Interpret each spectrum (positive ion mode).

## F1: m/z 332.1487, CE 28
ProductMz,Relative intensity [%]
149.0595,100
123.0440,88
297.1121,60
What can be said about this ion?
Likely formula C18H18O5 ([M+NH4]+, ion C18H22NO5+). Confidence 0.78.

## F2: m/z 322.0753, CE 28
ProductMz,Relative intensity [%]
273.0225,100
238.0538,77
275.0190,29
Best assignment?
Ion formula probably C17H18Cl2NO+. Likely class: Benzene and substituted derivatives. Confidence 0.84.

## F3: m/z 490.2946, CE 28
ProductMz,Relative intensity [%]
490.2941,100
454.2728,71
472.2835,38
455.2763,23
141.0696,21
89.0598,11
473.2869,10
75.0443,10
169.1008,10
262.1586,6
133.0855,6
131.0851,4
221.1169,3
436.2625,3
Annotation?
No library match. No confident formula. Mass differences fit H2O to 472.2835, 2 H2O to 454.2728. By mass alone: 169.1008 C13H13+, 141.0696 C11H9+, 133.0855 C6H13O3+, 89.0598 C4H9O2+, 75.0443 C3H7O2+.

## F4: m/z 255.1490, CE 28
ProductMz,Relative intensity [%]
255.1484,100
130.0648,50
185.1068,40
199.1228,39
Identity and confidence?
Likely formula C16H18N2O ([M+H]+, ion C16H19N2O+). Confidence 0.82.

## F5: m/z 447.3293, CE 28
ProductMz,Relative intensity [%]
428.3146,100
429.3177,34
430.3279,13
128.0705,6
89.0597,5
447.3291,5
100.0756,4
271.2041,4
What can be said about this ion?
The ion is C27H44NO4+. Likely class: Steroids and steroid derivatives. The selected precursor is its M+1 isotope peak. Confidence 0.97.

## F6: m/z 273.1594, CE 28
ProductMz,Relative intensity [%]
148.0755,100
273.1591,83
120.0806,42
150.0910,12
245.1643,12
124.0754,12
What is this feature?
The ion is C16H21N2O2+. This scan alone may not settle the call. Confidence 0.97.

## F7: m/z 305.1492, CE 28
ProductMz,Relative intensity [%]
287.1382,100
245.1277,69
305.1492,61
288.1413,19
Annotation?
Likely formula C16H20N2O4 ([M+H]+, ion C16H21N2O4+). Confidence 0.86.

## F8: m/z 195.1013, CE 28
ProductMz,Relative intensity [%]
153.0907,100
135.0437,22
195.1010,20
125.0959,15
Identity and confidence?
Likely formula C11H14O3 ([M+H]+, ion C11H15O3+). Confidence 0.89.
Ranked candidates for C11H14O3 [M+H]+: (6,6-dimethyl-4-methylidene-3-oxocyclohexen-1-yl) acetate, C=C1CC(C)(C)C(OC(C)=O)=CC1=O, p=12%; (3,3,5-trimethyl-4-oxocyclohexa-1,5-dien-1-yl) acetate, CC(=O)OC1=CC(C)(C)C(=O)C(C)=C1, p=3%; 4-Hydroxy-2,3,6-trimethylphenyl acetate, CC(=O)Oc1c(C)cc(O)c(C)c1C, p=3%; C=CCC1C(OC(C)=O)=CC(=O)C1C, p=3%; something else, p=79%
